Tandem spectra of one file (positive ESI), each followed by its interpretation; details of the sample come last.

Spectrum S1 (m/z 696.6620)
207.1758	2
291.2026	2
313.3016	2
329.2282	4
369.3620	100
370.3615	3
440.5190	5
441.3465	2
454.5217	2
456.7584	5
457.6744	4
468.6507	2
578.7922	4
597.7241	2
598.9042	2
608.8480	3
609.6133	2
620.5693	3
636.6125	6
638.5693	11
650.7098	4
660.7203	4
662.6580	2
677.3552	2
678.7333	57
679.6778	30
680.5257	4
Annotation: Ion formula probably C47H86NO2+. A better scan would help confirm this. Retention time: 73.4 min.

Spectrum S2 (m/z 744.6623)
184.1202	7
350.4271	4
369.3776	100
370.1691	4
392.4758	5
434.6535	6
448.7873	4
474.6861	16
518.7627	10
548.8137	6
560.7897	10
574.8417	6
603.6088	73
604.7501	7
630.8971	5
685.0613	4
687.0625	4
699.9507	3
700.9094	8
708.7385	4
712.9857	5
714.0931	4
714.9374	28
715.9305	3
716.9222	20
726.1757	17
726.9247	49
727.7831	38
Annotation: Ion formula probably C51H86NO2+. Retention time: 72.3 min.

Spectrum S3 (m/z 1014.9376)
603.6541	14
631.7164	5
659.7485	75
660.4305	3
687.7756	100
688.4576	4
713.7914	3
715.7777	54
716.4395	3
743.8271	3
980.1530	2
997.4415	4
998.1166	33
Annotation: Ion formula probably C65H124NO6+. Retention time: 73.3 min.

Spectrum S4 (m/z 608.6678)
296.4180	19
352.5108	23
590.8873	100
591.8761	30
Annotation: Reads as inorganic or metal-containing ion. A better scan would help confirm this. (p = 0.78). Retention time: 72.0 min.

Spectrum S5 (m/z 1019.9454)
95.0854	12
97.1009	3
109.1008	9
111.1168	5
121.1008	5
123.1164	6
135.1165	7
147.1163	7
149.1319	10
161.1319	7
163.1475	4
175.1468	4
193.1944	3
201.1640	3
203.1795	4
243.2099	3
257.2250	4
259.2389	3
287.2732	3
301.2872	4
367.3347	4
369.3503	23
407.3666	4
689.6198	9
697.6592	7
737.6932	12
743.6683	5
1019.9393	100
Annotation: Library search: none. No confident formula. Low-mass fragments fit 163.1475 C12H19+, 161.1319 C12H17+, 149.1319 C11H17+, 147.1163 C11H15+, 135.1165 C10H15+, 123.1164 C9H15+, 121.1008 C9H13+, 111.1168 C8H15+, 109.1008 C8H13+, 97.1009 C7H13+, 95.0854 C7H11+. Retention time: 72.7 min.

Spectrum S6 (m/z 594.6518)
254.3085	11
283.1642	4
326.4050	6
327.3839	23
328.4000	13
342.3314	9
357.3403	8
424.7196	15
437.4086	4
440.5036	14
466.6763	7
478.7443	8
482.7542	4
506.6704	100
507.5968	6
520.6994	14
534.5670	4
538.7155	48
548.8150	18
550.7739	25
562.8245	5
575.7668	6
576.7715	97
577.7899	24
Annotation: Reads as inorganic or metal-containing ion. (p = 0.65). Retention time: 72.8 min.

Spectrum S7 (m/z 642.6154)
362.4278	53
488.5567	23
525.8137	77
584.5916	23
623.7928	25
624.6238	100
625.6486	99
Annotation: Ion formula probably C43H80NO2+. A better scan would help confirm this. Retention time: 72.7 min.

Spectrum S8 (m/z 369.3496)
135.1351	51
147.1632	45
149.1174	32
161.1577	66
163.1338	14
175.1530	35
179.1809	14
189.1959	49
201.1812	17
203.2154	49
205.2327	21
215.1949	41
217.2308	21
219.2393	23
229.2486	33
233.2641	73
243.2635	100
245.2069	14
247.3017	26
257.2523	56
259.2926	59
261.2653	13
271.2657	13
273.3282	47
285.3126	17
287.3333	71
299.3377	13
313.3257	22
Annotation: Ion formula C27H45+; adduct and structure open. A better scan would help confirm this. Some main peaks are unassigned, so the spectrum may be mixed. Retention time: 72.7 min.

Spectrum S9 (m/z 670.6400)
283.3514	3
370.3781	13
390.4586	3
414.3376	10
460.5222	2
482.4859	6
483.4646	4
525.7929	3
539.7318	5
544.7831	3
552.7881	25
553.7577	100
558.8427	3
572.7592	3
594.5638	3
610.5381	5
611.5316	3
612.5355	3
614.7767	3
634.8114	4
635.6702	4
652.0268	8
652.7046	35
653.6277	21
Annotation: Reads as inorganic or metal-containing ion. (p = 0.65). Retention time: 72.6 min.

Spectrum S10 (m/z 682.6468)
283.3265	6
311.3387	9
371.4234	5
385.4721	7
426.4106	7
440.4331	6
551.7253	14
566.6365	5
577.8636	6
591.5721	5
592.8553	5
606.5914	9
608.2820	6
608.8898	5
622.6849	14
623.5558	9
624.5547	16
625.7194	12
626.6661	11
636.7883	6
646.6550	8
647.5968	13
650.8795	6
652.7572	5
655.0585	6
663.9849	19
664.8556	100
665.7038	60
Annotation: Ion formula probably C46H84NO2+. A better scan would help confirm this. Retention time: 73.1 min.

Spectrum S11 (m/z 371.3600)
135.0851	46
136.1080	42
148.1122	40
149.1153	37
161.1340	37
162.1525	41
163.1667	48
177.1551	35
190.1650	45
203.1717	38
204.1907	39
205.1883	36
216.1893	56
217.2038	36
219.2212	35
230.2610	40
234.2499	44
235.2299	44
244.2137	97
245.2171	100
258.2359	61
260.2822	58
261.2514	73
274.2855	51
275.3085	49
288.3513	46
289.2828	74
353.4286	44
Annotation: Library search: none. No confident formula. Low-mass fragments fit 148.1122 C10H14N+. Retention time: 73.0 min.

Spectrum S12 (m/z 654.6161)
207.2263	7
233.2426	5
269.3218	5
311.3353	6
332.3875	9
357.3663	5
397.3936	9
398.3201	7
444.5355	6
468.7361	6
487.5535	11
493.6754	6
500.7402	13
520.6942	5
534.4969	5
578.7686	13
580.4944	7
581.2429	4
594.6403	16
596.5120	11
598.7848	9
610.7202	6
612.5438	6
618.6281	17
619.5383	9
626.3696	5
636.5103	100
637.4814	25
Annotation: Ion formula probably C44H80NO2+. A better scan would help confirm this. Retention time: 72.3 min.

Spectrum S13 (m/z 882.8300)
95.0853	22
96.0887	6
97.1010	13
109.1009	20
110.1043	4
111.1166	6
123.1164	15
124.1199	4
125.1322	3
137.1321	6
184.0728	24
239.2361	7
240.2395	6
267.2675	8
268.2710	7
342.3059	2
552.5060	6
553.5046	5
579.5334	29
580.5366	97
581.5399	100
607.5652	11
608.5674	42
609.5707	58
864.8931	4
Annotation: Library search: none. No confident formula. Low-mass fragments fit 137.1321 C10H17+, 123.1164 C9H15+, 111.1166 C8H15+, 109.1009 C8H13+, 97.1010 C7H13+, 95.0853 C7H11+. Retention time: 72.2 min.

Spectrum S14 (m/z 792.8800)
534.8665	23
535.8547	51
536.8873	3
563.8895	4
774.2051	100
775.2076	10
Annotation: Ion formula probably C54H112NO+. What was isolated is the M+2 isotope of that ion. Retention time: 72.3 min.

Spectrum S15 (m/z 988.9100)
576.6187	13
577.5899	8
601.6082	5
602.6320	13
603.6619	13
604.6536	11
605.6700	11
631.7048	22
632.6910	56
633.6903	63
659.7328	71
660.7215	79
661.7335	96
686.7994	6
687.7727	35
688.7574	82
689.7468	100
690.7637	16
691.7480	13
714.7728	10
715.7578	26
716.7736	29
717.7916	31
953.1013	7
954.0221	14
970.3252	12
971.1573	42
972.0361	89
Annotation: Ion formula probably C63H120NO6+. What was isolated is the M+2 isotope of that ion. Retention time: 72.9 min.

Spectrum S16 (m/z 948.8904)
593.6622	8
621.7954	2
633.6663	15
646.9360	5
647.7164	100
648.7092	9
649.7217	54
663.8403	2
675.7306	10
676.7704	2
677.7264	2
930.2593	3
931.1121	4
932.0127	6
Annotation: Ion formula probably C60H118NO6+. Retention time: 72.6 min.

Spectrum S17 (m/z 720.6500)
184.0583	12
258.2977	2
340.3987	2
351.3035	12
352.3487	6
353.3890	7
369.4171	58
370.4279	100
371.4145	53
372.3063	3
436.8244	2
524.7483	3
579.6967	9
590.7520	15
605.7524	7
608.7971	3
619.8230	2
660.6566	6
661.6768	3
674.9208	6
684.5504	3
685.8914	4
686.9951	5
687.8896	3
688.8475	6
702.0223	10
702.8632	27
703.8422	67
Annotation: Ion formula probably C45H86NO5+. A better scan would help confirm this. Some main peaks are unassigned, so the spectrum may be mixed. Retention time: 72.3 min.

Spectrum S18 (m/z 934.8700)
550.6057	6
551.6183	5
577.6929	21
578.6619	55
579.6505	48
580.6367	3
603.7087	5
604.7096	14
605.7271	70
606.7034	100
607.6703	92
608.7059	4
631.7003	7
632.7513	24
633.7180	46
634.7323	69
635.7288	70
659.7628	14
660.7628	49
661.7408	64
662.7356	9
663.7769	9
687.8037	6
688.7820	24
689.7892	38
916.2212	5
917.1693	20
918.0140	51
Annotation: Ion formula probably C59H114NO6+. What was isolated is the M+2 isotope of that ion. Retention time: 72.2 min.

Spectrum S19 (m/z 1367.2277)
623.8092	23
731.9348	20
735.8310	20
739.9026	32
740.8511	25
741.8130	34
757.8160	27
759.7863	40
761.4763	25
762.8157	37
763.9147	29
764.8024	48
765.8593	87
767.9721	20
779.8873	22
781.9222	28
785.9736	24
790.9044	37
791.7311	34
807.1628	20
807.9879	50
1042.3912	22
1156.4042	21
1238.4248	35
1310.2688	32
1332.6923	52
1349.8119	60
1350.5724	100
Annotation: Ion formula probably C94H160NO4+. Another ion of the same compound would help confirm this. Some main peaks are unassigned, so the spectrum may be mixed. Retention time: 72.1 min.

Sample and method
Species: Homo sapiens
Instrument: LTQ Orbitrap Velos
Study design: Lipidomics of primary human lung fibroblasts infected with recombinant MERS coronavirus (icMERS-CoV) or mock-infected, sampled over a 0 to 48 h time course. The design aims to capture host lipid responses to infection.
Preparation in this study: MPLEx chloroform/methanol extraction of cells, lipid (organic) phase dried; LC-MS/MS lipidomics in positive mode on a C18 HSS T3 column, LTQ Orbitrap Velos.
Sample: material: primary lung fibroblasts; treatment: mock infection (control); method: lipidomics LC-MS/MS, HSST3 column, positive mode; time: 48 h
Dataset: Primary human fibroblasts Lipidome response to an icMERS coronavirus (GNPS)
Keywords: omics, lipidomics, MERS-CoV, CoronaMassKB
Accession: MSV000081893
